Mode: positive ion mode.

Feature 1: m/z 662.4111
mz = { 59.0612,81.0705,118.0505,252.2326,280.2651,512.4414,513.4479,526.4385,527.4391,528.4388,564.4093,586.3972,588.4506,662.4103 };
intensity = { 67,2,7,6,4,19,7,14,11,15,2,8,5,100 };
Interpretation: By mass alone: 118.0505 C4H8NO3+, 59.0612 C2H7N2+. No confident formula. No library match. Eluted at 497 s.

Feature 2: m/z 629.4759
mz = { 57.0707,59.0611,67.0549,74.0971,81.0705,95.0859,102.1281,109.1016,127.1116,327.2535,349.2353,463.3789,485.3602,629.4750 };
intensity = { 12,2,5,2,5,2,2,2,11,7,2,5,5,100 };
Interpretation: Tentative composition C37H66NaO6+. Eluted at 568 s.
Peak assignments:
  m/z 629.4750 C37H66NaO6+ precursor
  m/z 485.3602 C29H50NaO4+
  m/z 349.2353 C19H34NaO4+
  m/z 127.1116 C8H15O+
  m/z 109.1016 C8H13+
  m/z 95.0859 C7H11+
  m/z 81.0705 C6H9+
  m/z 67.0549 C5H7+
  m/z 57.0707 C4H9+

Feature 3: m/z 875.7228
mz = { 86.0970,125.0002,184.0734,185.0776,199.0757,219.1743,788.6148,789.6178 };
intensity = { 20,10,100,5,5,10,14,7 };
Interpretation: Ion C49H100N2O8P+, likely [M+NH4]+ of C49H96NO8P; structure open. Eluted at 625 s.
Peak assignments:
  m/z 788.6148 C44H87NO8P+ (loss of C5H13N)
  m/z 219.1743 C15H23O+
  m/z 199.0757 C13H11O2+
  m/z 184.0734 C5H15NO4P+
  m/z 125.0002 C2H6O4P+
  m/z 86.0970 C5H12N+

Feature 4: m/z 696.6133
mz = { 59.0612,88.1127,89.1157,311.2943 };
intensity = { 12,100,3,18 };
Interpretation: Tentative composition C42H82NO6+. Eluted at 637 s.
Peak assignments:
  m/z 311.2943 C20H39O2+

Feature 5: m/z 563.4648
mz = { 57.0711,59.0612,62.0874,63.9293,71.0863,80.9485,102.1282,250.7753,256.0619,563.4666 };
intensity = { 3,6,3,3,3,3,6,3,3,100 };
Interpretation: Tentative composition C33H64NaO5+. This ion alone may not settle the call. Eluted at 610 s.

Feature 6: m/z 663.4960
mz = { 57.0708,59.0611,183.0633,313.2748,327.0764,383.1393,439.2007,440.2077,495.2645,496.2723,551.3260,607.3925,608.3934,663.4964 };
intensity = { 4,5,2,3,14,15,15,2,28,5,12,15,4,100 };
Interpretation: The ion is C41H68NaO5+. This ion alone may not settle the call. Eluted at 585 s.

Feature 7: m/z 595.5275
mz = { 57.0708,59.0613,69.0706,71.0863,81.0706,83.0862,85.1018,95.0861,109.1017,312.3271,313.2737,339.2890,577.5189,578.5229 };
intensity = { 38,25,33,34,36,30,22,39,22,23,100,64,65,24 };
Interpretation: Tentative composition C37H71O5+. Eluted at 658 s.
Peak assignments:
  m/z 577.5189 C37H69O4+ (loss of H2O)
  m/z 339.2890 C21H39O3+
  m/z 313.2737 C19H37O3+
  m/z 109.1017 C8H13+
  m/z 95.0861 C7H11+
  m/z 85.1018 C6H13+
  m/z 83.0862 C6H11+
  m/z 81.0706 C6H9+
  m/z 71.0863 C5H11+
  m/z 69.0706 C5H9+
  m/z 57.0708 C4H9+

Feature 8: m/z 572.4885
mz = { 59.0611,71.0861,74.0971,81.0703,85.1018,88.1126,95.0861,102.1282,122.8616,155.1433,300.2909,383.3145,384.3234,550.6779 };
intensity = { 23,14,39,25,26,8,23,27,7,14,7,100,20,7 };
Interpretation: The ion is C33H66NO6+. Class: Glycerolipids. Eluted at 598 s.
Peak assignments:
  m/z 300.2909 C18H38NO2+
  m/z 155.1433 C10H19O+
  m/z 95.0861 C7H11+
  m/z 85.1018 C6H13+
  m/z 81.0703 C6H9+
  m/z 71.0861 C5H11+

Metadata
Organism or sample type: Homo sapiens
Extract: chloroform/methanol (2:1)
Material: plasma
Title: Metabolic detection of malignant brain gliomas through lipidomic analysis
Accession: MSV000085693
